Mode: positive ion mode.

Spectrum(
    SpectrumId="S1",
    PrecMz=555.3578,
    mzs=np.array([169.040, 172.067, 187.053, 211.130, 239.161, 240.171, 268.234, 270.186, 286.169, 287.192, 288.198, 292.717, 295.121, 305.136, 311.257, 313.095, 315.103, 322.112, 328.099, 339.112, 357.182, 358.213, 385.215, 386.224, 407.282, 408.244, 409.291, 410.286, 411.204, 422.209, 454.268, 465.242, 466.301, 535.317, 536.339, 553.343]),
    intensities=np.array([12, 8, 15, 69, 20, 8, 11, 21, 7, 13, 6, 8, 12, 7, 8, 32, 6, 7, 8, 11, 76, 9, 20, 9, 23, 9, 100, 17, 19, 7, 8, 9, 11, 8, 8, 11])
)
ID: Ion formula probably C28H52NaO9+. A better scan would help confirm this. Retention time: 5.7 min.

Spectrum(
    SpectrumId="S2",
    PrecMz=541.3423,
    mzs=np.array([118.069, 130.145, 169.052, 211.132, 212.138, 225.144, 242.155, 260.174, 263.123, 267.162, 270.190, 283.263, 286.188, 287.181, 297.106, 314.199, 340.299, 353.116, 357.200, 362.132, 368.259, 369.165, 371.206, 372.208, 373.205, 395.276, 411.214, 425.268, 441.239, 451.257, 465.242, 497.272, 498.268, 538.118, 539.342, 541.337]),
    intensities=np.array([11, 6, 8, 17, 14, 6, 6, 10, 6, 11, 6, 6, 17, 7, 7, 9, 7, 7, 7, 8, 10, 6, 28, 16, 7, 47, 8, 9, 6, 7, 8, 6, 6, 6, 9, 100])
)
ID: Ion C27H50NaO9+, likely [M+Na]+ of C27H50O9; structure open. A better scan would help confirm this. Retention time: 5.5 min.
Peak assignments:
- 541.337 precursor
- 497.272 C24H42NaO9+ (loss of C3H8)
- 395.276 C21H40NaO5+
- 283.263 C18H35O2+
- 267.162 C15H23O4+
- 263.123 C13H20NaO4+
- 225.144 C11H22NaO3+
Chance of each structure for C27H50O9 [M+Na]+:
- CCCCCCCCC(CC(=O)OC(CCCCCCC)CC(=O)O)OC1OC(C)C(O)C(O)C1O, p=5%
- CCCCCCCCC(CC(=O)O)OC(=O)CC(CCCCCCC)OC1OC(C)C(O)C(O)C1O (in silico), p=5%
- something else, p=90%

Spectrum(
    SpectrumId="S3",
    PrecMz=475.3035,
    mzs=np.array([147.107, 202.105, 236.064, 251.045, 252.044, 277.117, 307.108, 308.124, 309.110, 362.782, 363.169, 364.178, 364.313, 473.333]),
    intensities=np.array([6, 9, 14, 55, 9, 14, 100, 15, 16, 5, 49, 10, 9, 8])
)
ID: Ion C28H44O4P+, likely [M+H]+ of C28H43O4P; structure open. A better scan would help confirm this. Retention time: 5.8 min.
Peak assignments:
- 363.169 C20H28O4P+
- 307.108 C16H20O4P+
- 251.045 C12H12O4P+
Chance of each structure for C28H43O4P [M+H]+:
- bis(2,4-ditert-butylphenyl) hydrogen phosphate, CC(C)(C)c1ccc(OP(=O)(O)Oc2ccc(C(C)(C)C)cc2C(C)(C)C)c(C(C)(C)C)c1, p=42%
- something else, p=58%

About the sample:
Organism: Pseudomonas aeruginosa
Instrument: microTOF LC
Run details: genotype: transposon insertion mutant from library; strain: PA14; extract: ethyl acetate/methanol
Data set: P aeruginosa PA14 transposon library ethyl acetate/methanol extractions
